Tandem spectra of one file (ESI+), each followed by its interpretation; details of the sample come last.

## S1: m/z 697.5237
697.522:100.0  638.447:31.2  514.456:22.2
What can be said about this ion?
The ion is C37H75N2NaO6P+. Elutes at 5.1 min.

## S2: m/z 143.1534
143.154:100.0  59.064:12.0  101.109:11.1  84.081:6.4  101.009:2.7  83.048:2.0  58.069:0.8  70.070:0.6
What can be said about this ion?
Best ion formula, uncertain: C8H19N2+. This spectrum alone may not be enough to confirm it. Elutes at 5.1 min.

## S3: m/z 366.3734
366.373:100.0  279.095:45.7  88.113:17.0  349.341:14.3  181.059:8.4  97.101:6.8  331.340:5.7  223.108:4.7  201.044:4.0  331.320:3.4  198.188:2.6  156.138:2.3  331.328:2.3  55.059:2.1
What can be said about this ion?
Best ion formula, uncertain: C24H48NO+. Elutes at 5.4 min.

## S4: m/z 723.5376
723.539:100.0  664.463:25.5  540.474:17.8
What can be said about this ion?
Tentatively the lipid SM 34:2;O2 (C39H77N2O6P, [M+Na]+). Elutes at 5.2 min.
Annotated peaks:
723.539 = C39H77N2NaO6P+ precursor
664.463 = C36H68NNaO6P+ loss of C3H9N
540.474 = C34H63NNaO2+

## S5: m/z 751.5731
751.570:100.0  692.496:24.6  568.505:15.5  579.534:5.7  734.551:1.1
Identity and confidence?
Likely the lipid SM 36:2;O2 (C41H81N2O6P, [M+Na]+). This scan alone may not settle the call. Elutes at 6.1 min.
Annotated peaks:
751.570 = C41H81N2NaO6P+ precursor
692.496 = C38H72NNaO6P+ loss of C3H9N

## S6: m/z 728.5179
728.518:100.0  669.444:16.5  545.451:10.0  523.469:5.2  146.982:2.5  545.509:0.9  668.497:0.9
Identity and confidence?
C38H76NNaO8P+; most likely C38H76NO8P as [M+Na]+. No structure assigned. Class: Glycerophospholipids. Elutes at 6.0 min.
Annotated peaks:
728.518 = C38H76NNaO8P+ precursor
669.444 = C35H67NaO8P+ loss of C3H9N
668.497 = C36H72NNaO6P+ loss of C2H4O2
146.982 = C2H5NaO4P+

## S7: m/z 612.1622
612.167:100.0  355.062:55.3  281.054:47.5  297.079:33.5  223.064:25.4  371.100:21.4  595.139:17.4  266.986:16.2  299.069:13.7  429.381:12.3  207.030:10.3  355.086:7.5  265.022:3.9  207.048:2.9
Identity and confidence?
Neutral losses: NH3 to 595.139. Formula candidates: C23H31N3NaO15+, score 0.17. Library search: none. Elutes at 5.3 min.

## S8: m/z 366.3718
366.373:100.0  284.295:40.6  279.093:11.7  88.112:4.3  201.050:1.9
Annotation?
Tentatively N-cyclohexyloctadecanamide, CCCCCCCCCCCCCCCCCC(=O)NC1CCCCC1 or a related isomer (C24H47NO, [M+H]+). Elutes at 5.1 min.
Annotated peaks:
366.373 = C24H48NO+ precursor
284.295 = C18H38NO+ loss of C6H10
88.112 = C5H14N+
Possible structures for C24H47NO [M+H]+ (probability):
N-cyclohexyloctadecanamide, CCCCCCCCCCCCCCCCCC(=O)NC1CCCCC1, p=0.51
amylamine-C19:1, CCCCCCCCC=CCCCCCCCCC(=O)NCCCCC, p=0.05
something else, p=0.44

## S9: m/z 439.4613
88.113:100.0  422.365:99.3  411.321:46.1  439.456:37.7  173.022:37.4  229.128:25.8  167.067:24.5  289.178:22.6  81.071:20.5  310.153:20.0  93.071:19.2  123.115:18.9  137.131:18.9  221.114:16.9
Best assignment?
Best ion formula, uncertain: C28H59N2O+. This scan alone may not settle the call. Elutes at 5.3 min.

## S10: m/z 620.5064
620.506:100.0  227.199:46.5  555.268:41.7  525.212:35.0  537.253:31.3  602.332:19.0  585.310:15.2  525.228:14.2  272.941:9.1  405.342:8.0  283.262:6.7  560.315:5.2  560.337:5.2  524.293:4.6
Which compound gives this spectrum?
The ion is C34H70NO8+. This scan alone may not settle the call. Elutes at 5.4 min.

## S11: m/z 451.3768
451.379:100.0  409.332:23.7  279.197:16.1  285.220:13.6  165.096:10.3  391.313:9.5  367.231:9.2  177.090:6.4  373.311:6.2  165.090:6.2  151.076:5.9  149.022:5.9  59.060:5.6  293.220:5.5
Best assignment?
Best ion formula, uncertain: C28H51O4+. This scan alone may not settle the call. Elutes at 5.6 min.

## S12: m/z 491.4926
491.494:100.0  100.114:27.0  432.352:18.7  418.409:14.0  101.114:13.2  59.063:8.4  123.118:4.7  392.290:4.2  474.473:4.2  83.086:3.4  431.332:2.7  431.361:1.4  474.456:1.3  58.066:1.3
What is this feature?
The ion is C32H63N2O+. This scan alone may not settle the call. Elutes at 5.4 min.

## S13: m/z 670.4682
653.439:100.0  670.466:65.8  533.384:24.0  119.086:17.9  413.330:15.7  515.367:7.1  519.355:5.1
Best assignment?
C40H64NO7+; most likely C40H60O7 as [M+NH4]+. No structure assigned. Elutes at 5.4 min.
Annotated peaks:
670.466 = C40H64NO7+ precursor
653.439 = C40H61O7+ loss of NH3
533.384 = C32H53O6+
413.330 = C27H43NO2+•
119.086 = C9H11+
Possible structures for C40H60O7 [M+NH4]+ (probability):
CCCCCCCCCCCCCCCCCC(=O)OCC(O)C1OC(c2ccc(C)cc2)OC2COC(c3ccc(C)cc3)OC21, p=0.30
CCCCCCCCCCCCCCCCCC(=O)OCC(O)C1OC(c2ccc(C)c(C)c2)OC2COC(c3ccccc3)OC21 (in silico), p=0.03
CCCCCCCCCCCCCCCC(=O)OCC(O)C1OC(c2ccc(CC)cc2)OC2COC(c3ccc(CC)cc3)OC21 (in silico), p=0.03
something else, p=0.64

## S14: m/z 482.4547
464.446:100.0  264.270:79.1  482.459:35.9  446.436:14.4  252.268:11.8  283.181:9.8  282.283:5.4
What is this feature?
Tentatively the lipid Cer 30:1;O2 (C30H59NO3, [M+H]+). Elutes at 5.5 min.
Annotated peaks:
482.459 = C30H60NO3+ precursor
464.446 = C30H58NO2+ loss of H2O
446.436 = C30H56NO+ loss of 2 H2O
264.270 = C18H34N+
252.268 = C17H34N+

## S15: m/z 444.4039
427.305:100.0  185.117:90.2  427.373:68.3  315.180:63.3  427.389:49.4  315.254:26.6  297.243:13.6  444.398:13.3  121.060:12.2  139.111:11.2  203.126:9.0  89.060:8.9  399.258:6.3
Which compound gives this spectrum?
Best ion formula, uncertain: C26H54NO4+. This spectrum alone may not be enough to confirm it. Elutes at 5.6 min.

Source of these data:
Organism or sample type: Homo sapiens
Study design: Study of how chronic exercise training and an acute exercise session affect metabolic risk factors and adipose tissue in overweight adults. Adipose tissue was sampled before and one hour after a 1 h exercise session. Pooled plasma, lipid standards and experiment pools serve as controls.
Run details: method: QTOF positive mode; treatment: before acute exercise; material: subcutaneous adipose tissue
Data set: Metabolomics Workbench ST000777 - GNPS - Metabolic Adaptations to Chronic and Acute Exercise in Overweight Adults (ATX-Study) preliminary data
Accession: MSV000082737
